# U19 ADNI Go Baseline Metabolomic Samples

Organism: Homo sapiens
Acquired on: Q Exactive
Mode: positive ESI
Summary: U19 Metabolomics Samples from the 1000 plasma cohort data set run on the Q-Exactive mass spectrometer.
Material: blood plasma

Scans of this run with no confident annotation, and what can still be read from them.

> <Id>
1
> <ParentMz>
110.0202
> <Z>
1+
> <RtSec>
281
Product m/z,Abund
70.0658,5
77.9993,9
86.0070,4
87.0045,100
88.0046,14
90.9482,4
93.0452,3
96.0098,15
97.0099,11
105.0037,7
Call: Reads as magnesium adduct ion (MgC2H4N3O+). This scan alone may not settle the call.

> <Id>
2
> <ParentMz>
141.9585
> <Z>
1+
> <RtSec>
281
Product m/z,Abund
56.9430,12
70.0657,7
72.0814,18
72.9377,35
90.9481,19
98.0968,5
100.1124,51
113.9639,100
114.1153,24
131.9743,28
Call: Likely inorganic or metal-containing ion.

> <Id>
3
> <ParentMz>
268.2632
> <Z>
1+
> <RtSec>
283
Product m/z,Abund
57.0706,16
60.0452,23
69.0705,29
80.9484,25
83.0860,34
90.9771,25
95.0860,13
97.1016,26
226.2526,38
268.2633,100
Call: Best ion formula, uncertain: C17H34NO+.

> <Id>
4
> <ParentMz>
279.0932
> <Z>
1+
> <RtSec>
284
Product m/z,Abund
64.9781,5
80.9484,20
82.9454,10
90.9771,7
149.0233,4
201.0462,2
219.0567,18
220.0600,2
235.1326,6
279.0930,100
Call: Composition C18H16OP+; not identified further. This scan alone may not settle the call.

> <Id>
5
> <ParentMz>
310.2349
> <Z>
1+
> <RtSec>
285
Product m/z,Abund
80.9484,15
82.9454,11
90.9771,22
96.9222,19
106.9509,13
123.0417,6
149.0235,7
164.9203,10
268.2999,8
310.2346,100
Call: Composition C16H33NNaO3+; not identified further. This ion alone may not settle the call.

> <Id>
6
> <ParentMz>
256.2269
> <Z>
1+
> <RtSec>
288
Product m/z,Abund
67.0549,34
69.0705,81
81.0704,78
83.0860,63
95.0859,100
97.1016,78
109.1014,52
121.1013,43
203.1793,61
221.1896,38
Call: Peaks explained: 95.0859 C7H11+, 69.0705 C5H9+. C15H30NO2+; most likely C15H26O2 as [M+NH4]+. No structure assigned.

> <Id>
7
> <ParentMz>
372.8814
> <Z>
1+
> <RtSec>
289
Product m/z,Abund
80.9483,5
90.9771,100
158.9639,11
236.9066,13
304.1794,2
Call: Likely inorganic or metal-containing ion.

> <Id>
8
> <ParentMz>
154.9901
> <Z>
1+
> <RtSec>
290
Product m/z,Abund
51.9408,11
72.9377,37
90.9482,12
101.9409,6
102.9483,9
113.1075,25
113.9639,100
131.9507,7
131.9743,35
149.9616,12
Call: Likely inorganic or metal-containing ion.

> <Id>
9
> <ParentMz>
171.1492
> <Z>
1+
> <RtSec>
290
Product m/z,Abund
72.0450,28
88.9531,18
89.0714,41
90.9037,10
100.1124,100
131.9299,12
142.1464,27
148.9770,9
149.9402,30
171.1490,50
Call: C9H19N2O+; most likely C9H18N2O as [M+H]+. No structure assigned.
Candidates for C9H18N2O [M+H]+, with the chance of each: 2-amino-N-cyclohexylpropanamide, CC(N)C(=O)NC1CCCCC1 0.21 | something else 0.79

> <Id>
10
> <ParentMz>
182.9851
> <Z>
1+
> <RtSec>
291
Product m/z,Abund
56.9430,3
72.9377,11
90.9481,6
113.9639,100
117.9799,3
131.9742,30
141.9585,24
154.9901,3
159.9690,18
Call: Likely inorganic or metal-containing ion.

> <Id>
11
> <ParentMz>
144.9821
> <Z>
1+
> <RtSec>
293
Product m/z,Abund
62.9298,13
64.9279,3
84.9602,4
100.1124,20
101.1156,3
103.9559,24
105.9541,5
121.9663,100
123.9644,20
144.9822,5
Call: Likely inorganic or metal-containing ion.

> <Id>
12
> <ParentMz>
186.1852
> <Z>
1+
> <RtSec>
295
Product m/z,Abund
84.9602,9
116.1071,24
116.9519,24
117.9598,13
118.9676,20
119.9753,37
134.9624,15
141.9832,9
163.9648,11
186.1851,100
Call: C11H24NO+; most likely C11H23NO as [M+H]+. No structure assigned.

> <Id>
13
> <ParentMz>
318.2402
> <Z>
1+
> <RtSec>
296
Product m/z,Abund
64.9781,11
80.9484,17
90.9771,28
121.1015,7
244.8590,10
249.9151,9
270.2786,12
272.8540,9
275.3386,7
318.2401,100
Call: Small ions: 121.1015 C9H13+.

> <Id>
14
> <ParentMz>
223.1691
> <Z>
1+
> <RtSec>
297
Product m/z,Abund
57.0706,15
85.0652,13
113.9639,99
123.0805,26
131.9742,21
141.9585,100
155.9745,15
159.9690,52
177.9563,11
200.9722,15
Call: C14H23O2+; most likely C14H22O2 as [M+H]+. No structure assigned. Much of the strong signal is not assigned to this ion.

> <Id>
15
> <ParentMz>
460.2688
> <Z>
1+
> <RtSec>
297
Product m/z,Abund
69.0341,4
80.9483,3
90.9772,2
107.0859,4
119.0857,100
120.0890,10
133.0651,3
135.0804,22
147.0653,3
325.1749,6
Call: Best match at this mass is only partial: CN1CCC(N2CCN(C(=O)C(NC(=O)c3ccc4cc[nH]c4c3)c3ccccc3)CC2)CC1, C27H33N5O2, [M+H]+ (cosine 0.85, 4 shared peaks). Small ions: 135.0804 C9H11O+, 119.0857 C9H11+.

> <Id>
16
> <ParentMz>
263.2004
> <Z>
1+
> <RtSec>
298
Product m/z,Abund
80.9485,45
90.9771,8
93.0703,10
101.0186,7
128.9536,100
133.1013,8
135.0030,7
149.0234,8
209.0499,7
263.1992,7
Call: Small ions: 133.1013 C10H13+, 93.0703 C7H9+.

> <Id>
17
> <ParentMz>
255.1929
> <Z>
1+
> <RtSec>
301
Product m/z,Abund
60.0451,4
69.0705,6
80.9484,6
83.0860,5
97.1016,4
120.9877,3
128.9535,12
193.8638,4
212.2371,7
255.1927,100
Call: Composition C13H28NaO3+; not identified further. This ion alone may not settle the call.

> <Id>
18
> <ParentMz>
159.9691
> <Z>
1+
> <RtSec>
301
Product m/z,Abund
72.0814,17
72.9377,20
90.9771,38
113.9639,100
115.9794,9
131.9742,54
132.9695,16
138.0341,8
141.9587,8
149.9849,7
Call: Likely inorganic or metal-containing ion.

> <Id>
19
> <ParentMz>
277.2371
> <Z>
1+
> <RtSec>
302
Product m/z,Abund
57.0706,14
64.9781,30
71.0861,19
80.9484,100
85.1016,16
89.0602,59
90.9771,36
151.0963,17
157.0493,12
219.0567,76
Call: Composition C15H33O4+; not identified further. Much of the strong signal is not assigned to this ion.

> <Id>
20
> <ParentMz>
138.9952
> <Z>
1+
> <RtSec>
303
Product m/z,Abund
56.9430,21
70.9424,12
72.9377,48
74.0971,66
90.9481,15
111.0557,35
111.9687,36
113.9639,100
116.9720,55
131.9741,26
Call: Likely inorganic or metal-containing ion.

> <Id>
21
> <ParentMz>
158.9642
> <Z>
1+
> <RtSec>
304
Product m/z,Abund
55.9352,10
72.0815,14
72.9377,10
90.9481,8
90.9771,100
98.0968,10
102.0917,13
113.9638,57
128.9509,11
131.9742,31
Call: Likely inorganic or metal-containing ion.

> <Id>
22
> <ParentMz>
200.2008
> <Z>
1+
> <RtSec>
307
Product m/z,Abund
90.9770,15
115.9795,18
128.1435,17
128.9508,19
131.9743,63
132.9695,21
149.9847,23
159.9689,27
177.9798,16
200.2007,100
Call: Composition C12H26NO+; not identified further. This scan alone may not settle the call. Much of the strong signal is not assigned to this ion.

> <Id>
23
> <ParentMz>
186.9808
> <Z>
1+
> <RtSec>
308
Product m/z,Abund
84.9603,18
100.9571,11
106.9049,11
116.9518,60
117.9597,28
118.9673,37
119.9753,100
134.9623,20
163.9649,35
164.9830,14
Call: Likely inorganic or metal-containing ion.

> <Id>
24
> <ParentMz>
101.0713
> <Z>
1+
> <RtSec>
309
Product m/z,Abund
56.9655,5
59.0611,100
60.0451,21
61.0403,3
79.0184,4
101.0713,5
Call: C4H9N2O+; most likely C4H8N2O as [M+H]+. No structure assigned.
Candidates for C4H8N2O [M+H]+, with the chance of each: N-(1-aminoethenyl)acetamide, C=C(N)NC(C)=O 0.19 | N-(methyliminomethyl)acetamide, CN=CNC(C)=O 0.07 | something else 0.74

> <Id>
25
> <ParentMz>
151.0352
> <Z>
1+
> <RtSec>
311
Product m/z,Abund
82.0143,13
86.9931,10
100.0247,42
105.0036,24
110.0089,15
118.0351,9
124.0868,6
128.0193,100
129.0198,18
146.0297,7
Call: Reads as magnesium adduct ion (MgC5H7N2O2+).

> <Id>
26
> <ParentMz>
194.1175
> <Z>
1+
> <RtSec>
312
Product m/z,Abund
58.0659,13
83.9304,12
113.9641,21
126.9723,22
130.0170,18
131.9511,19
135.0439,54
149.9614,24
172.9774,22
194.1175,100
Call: Composition C11H16NO2+; not identified further. This scan alone may not settle the call.

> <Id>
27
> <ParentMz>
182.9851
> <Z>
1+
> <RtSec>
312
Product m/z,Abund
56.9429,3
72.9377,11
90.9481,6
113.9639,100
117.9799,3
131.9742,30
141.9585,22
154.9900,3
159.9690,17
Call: Likely inorganic or metal-containing ion.

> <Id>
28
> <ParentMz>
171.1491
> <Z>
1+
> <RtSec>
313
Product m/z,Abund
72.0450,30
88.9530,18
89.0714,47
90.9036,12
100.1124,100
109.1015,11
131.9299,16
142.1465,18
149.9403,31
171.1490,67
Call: C9H19N2O+; most likely C9H18N2O as [M+H]+. No structure assigned.
Candidates for C9H18N2O [M+H]+, with the chance of each: 2-amino-N-cyclohexylpropanamide, CC(N)C(=O)NC1CCCCC1 0.21 | something else 0.79

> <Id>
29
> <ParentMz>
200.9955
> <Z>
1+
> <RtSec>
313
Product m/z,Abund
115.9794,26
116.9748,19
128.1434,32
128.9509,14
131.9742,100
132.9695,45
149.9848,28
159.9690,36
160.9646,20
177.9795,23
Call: Likely inorganic or metal-containing ion.

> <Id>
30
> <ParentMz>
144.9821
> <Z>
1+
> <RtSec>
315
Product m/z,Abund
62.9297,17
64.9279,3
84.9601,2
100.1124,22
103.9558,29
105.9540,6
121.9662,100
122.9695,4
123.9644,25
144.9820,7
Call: Likely inorganic or metal-containing ion.

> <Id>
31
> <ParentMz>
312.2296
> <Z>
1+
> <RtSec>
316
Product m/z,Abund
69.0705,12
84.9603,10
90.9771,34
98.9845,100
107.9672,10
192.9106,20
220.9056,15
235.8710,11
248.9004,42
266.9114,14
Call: Fragments: 98.9845 H4O4P+, 69.0705 C5H9+. Best ion formula, uncertain: C14H35NO4P+. Much of the strong signal is not assigned to this ion.

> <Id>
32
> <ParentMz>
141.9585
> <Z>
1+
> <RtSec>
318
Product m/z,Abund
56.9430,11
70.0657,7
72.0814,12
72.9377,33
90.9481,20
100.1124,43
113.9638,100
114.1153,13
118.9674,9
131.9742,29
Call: Likely inorganic or metal-containing ion.

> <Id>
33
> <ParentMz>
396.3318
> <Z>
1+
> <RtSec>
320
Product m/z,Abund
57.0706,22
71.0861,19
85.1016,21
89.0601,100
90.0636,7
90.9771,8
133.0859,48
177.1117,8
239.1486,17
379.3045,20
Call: Fragments: 133.0859 C6H13O3+, 89.0601 C4H9O2+, 57.0706 C4H9+. Tentatively 2-[2-[2-[2-(2-decoxyethoxy)ethoxy]ethoxy]ethoxy]ethanol, CCCCCCCCCCOCCOCCOCCOCCOCCO or a related isomer (C20H42O6, [M+NH4]+).
Candidates for C20H42O6 [M+NH4]+, with the chance of each: 2-[2-[2-[2-(2-decoxyethoxy)ethoxy]ethoxy]ethoxy]ethanol, CCCCCCCCCCOCCOCCOCCOCCOCCO 0.52 | CCCCC(C)CCCCOCCOCCOCCOCCOCCO 0.06 | CCCCCCC(C)CCOCCOCCOCCOCCOCCO 0.05 | CC(C)CCCCCCCOCCOCCOCCOCCOCCO 0.04 | CCCCCC(C)CCCOCCOCCOCCOCCOCCO 0.04 | something else 0.29

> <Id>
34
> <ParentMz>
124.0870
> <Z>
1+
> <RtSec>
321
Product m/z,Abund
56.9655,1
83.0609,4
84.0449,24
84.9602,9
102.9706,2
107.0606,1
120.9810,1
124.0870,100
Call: Main product ions: 107.0606 C6H7N2+, 83.0609 C4H7N2+. Best ion formula, uncertain: C6H10N3+.
